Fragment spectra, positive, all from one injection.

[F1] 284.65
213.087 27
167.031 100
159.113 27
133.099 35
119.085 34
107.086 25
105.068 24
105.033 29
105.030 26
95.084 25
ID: Unassigned. It comes off at 1497 s.

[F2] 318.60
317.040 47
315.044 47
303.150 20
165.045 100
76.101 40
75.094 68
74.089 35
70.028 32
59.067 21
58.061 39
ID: No confident match or formula. It comes off at 1497 s.

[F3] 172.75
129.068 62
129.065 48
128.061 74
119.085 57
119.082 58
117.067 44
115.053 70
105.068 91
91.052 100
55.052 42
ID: Unassigned. It comes off at 1498 s.

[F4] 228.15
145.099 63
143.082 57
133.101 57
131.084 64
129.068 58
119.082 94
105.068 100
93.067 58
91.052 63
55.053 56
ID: No confident match or formula. It comes off at 1498 s.

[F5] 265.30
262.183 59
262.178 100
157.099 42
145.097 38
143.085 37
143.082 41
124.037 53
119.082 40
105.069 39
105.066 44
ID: Unassigned. It comes off at 1498 s.

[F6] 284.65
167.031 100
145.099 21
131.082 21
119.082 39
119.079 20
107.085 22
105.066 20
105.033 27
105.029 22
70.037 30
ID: Not annotated. It comes off at 1498 s.

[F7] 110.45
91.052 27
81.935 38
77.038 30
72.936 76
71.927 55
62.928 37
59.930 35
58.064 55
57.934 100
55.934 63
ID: Not annotated. It comes off at 1498 s.

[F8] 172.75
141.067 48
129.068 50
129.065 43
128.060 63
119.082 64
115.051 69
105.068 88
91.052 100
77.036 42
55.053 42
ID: Unknown. It comes off at 1498 s.

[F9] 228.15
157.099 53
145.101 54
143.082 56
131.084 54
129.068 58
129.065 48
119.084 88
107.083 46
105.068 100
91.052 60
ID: Not annotated. It comes off at 1498 s.

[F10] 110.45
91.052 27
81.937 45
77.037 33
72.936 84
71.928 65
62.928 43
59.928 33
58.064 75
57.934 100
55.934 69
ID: No annotation. It comes off at 1499 s.

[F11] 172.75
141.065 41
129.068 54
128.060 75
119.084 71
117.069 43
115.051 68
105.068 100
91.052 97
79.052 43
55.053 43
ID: No annotation. It comes off at 1499 s.

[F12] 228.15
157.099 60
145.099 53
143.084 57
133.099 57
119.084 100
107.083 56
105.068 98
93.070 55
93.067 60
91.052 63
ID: Small ions: 93.070 C7H9+. It comes off at 1499 s.

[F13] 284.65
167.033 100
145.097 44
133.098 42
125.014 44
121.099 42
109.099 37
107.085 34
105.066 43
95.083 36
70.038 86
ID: Unassigned. It comes off at 1499 s.

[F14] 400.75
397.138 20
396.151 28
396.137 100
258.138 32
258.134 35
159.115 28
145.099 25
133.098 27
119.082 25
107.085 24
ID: Unassigned. It comes off at 1499 s.

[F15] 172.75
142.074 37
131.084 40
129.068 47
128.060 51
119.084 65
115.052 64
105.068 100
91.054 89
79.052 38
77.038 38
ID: No confident match or formula. It comes off at 1500 s.

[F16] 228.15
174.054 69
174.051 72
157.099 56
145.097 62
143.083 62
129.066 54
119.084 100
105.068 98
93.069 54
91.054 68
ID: Unknown. It comes off at 1500 s.

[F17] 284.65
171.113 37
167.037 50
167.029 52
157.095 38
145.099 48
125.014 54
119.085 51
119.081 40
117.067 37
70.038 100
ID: Not annotated. It comes off at 1500 s.

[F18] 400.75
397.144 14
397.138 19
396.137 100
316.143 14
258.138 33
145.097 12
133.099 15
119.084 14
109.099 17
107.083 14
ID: Unassigned. It comes off at 1500 s.

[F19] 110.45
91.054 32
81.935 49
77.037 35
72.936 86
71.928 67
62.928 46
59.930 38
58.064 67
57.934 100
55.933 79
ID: Not annotated. It comes off at 1500 s.

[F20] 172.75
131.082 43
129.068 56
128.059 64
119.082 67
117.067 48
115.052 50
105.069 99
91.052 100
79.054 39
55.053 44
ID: No annotation. It comes off at 1500 s.

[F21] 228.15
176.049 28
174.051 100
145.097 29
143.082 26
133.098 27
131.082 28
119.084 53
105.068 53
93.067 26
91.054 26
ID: Not annotated. It comes off at 1500 s.

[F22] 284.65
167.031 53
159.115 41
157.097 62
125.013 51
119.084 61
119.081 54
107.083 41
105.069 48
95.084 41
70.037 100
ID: No annotation. It comes off at 1500 s.

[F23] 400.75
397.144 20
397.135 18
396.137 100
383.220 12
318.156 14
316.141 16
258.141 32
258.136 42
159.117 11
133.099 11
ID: Small ions: 159.117 C12H15+. It comes off at 1501 s.

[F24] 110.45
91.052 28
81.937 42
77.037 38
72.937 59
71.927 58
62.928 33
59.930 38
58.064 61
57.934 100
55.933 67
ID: Not annotated. It comes off at 1501 s.

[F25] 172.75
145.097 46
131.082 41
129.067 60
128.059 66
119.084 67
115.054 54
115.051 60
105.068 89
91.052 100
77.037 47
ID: Not annotated. It comes off at 1501 s.

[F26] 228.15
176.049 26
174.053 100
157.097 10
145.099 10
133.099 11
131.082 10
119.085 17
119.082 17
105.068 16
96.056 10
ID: Small ions: 119.085 C9H11+, 96.056 C4H6N3+. It comes off at 1501 s.

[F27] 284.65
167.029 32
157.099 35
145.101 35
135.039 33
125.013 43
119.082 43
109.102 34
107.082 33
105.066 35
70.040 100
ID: Small ions: 70.040 C2H4N3+. It comes off at 1501 s.

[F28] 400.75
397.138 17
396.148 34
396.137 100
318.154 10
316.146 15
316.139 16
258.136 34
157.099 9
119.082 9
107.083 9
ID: No confident match or formula. It comes off at 1501 s.

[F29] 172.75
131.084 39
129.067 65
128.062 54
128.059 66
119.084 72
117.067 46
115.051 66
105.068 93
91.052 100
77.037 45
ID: No confident match or formula. It comes off at 1502 s.

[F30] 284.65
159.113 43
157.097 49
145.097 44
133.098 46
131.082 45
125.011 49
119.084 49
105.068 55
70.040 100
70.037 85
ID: Small ions: 70.040 C2H4N3+. It comes off at 1502 s.

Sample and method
Study organism: Water
Preparation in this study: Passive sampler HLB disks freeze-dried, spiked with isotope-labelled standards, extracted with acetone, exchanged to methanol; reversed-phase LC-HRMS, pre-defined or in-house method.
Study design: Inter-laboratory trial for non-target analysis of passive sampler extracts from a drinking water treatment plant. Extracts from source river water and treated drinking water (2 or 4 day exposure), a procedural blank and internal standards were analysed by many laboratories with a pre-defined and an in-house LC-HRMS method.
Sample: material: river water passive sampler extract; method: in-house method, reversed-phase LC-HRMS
Keywords: Network
Accession: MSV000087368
